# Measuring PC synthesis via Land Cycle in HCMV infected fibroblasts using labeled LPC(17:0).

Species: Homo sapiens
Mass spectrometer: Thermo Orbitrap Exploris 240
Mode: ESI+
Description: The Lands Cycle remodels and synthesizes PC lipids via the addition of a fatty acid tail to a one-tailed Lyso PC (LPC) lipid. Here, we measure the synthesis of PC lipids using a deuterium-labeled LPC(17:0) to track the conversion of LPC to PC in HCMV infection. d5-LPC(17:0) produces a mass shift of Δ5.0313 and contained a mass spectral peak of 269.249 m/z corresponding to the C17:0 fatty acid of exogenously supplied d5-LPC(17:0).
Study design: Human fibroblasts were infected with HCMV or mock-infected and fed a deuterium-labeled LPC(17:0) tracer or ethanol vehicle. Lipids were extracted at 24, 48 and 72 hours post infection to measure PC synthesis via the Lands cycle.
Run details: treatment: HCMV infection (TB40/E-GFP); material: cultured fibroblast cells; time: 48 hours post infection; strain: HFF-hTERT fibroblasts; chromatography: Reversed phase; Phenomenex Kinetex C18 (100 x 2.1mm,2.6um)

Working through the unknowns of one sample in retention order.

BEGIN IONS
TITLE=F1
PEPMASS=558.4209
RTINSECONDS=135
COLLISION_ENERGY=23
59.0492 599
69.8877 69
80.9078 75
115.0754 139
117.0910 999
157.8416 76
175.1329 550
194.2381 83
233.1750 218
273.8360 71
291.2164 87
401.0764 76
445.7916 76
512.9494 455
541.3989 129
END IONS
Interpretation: Likely PPG (9), CC(O)COC(C)COC(C)COC(C)COC(C)COC(C)COC(C)COC(C)COC(C)CO (C27H56O10, [M+NH4]+). Confidence 0.85.
Possible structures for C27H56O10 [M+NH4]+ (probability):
  PPG (9), CC(O)COC(C)COC(C)COC(C)COC(C)COC(C)COC(C)COC(C)COC(C)CO, p=85%
  other, p=15%
Peaks:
  291.2164: C15H31O5+
  233.1750: C12H25O4+
  175.1329: C9H19O3+
  117.0910: C6H13O2+
  115.0754: C6H11O2+
  59.0492: C3H7O+

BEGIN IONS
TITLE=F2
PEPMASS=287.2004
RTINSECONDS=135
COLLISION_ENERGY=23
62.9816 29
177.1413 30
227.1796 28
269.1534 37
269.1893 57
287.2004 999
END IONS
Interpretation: Tentative composition C19H27O2+.

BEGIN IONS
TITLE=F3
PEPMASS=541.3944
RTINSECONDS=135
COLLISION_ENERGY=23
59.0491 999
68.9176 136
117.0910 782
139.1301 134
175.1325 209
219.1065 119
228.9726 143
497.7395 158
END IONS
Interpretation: Likely PPG (9), CC(O)COC(C)COC(C)COC(C)COC(C)COC(C)COC(C)COC(C)COC(C)CO (C27H56O10, [M+H]+). Likely class: Organooxygen compounds. Confidence 0.89.
Possible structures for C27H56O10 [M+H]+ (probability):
  PPG (9), CC(O)COC(C)COC(C)COC(C)COC(C)COC(C)COC(C)COC(C)COC(C)CO, p=89%
  other, p=11%
Peaks:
  175.1325: C9H19O3+
  117.0910: C6H13O2+
  59.0491: C3H7O+

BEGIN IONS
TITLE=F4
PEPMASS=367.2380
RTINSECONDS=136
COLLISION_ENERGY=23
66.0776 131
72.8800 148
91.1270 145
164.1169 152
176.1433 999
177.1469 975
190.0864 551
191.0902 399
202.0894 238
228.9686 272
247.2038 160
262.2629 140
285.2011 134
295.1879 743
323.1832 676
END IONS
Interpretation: [M+H]+ of C23H30N2O2; a weak lead is 2-Benzyl-2-dimethylamino-1-(4-morpholinophenyl)-1-butanone, CCC(Cc1ccccc1)(C(=O)c1ccc(N2CCOCC2)cc1)N(C)C or something close to it. Some main peaks are unassigned, so the spectrum may be mixed.

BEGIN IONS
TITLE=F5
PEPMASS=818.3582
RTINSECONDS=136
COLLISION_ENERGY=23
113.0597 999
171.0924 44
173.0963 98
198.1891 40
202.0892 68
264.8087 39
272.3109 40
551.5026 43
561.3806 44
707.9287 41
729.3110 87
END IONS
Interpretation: Tentative composition C41H56NO16+. Confidence 0.57.
Peaks:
  729.3110: C38H49O14+ (loss of C3H7NO2)
  173.0963: C12H13O+
  113.0597: C6H9O2+

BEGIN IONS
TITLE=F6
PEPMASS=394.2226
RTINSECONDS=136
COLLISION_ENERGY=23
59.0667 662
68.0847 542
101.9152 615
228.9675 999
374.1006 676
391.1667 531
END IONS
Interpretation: Tentative composition C21H32NO6+. This ion alone may not settle the call. Some main peaks are unassigned, so the spectrum may be mixed.

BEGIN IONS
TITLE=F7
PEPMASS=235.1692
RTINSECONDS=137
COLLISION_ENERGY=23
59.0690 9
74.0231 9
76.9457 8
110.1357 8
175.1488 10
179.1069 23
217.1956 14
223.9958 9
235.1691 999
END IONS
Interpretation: C15H23O2+; most likely C15H22O2 as [M+H]+. No structure assigned.

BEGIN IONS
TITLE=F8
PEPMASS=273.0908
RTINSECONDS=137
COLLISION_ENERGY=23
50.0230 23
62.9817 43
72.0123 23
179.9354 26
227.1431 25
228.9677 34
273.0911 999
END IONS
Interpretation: Tentative composition C19H13O2+. This scan alone may not settle the call.

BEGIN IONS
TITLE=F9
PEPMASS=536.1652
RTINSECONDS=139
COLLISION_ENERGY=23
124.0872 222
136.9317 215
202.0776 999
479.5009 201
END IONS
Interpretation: Reads as siloxane background ion. This scan alone may not settle the call. Confidence 0.93.

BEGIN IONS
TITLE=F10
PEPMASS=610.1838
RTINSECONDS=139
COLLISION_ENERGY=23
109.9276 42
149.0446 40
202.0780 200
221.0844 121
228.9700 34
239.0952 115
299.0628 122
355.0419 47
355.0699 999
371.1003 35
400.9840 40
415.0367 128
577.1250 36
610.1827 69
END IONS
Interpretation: Reads as siloxane background ion. Confidence 0.95.

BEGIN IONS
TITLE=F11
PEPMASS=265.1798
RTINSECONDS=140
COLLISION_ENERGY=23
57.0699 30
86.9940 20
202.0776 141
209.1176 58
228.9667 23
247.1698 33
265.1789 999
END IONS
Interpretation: Tentative composition C16H25O3+. This scan alone may not settle the call.

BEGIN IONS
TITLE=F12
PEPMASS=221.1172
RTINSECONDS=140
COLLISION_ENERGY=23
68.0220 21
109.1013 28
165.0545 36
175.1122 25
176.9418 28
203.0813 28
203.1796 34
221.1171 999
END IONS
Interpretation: Tentative composition C13H17O3+.

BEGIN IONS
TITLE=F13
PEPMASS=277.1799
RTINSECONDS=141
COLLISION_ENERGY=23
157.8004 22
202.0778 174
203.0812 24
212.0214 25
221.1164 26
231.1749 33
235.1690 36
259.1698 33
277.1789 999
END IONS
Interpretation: Tentative composition C17H25O3+. This scan alone may not settle the call.

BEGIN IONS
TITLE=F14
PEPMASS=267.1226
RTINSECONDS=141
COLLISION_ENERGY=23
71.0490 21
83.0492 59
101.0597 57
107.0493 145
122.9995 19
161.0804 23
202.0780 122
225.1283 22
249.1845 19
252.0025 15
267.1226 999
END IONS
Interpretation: C14H19O5+; most likely C14H18O5 as [M+H]+. No structure assigned. Confidence 0.75.
Possible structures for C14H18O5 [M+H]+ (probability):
  COC1CC(O)C2OC(c3ccccc3)OCC2O1, p=9%
  Methyl 4,6-O-benzylidene-3-deoxy-a-glucopyranoside, COC1OC2COC(c3ccccc3)OC2CC1O, p=8%
  CC1OC2COC(c3ccccc3)OC2C(O)C1O, p=5%
  O=C(CCc1ccc(O)cc1)OCC1(CO)COC1 (in silico), p=4%
  [5-(hydroxymethyl)-2-phenyl-1,3-dioxan-5-yl]methyl acetate, CC(=O)OCC1(CO)COC(c2ccccc2)OC1 (in silico), p=3%
  other, p=71%
Peaks:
  267.1226: C14H19O5+ (precursor)
  161.0804: C7H13O4+
  107.0493: C7H7O+
  101.0597: C5H9O2+
  83.0492: C5H7O+
  71.0490: C4H7O+

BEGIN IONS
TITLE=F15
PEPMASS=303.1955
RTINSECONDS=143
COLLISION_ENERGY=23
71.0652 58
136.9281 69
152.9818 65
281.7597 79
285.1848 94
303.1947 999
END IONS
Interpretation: Ion formula C19H27O3+; adduct and structure open.

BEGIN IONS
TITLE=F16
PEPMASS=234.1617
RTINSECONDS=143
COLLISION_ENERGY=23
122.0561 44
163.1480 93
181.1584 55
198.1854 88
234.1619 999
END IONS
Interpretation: Tentative composition C12H25ClNO+. This scan alone may not settle the call.

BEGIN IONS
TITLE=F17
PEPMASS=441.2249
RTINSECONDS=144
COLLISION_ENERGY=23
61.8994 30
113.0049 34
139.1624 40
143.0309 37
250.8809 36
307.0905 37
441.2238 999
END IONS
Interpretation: Tentative composition C24H34NaO6+. This scan alone may not settle the call.

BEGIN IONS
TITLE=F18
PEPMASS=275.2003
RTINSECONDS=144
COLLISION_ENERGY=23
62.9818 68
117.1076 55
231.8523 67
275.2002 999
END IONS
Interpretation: Tentative composition C18H27O2+.

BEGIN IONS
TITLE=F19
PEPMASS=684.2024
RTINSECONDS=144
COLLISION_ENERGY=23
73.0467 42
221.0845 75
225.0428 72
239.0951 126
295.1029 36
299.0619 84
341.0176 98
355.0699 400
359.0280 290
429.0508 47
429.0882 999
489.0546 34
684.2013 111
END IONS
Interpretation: Reads as siloxane background ion. Confidence 0.95.

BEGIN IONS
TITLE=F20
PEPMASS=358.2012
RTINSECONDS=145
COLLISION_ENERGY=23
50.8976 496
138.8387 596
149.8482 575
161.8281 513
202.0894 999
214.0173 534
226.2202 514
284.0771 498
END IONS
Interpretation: Tentative composition C21H28NO4+. This scan alone may not settle the call. Some main peaks are unassigned, so the spectrum may be mixed.

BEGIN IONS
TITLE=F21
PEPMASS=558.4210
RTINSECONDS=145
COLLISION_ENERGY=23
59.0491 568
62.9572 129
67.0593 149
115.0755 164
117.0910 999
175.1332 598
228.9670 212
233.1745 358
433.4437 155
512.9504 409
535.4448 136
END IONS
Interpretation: Likely PPG (9), CC(O)COC(C)COC(C)COC(C)COC(C)COC(C)COC(C)COC(C)COC(C)CO (C27H56O10, [M+NH4]+). Likely class: Organooxygen compounds. Confidence 0.83.
Possible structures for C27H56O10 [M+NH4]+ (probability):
  PPG (9), CC(O)COC(C)COC(C)COC(C)COC(C)COC(C)COC(C)COC(C)COC(C)CO, p=83%
  other, p=17%
Peaks:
  233.1745: C12H25O4+
  175.1332: C9H19O3+
  117.0910: C6H13O2+
  115.0755: C6H11O2+
  59.0491: C3H7O+

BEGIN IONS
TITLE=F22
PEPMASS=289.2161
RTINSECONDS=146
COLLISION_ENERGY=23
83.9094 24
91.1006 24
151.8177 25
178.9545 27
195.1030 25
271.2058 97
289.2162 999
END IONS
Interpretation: C19H29O2+; most likely C19H28O2 as [M+H]+. No structure assigned.
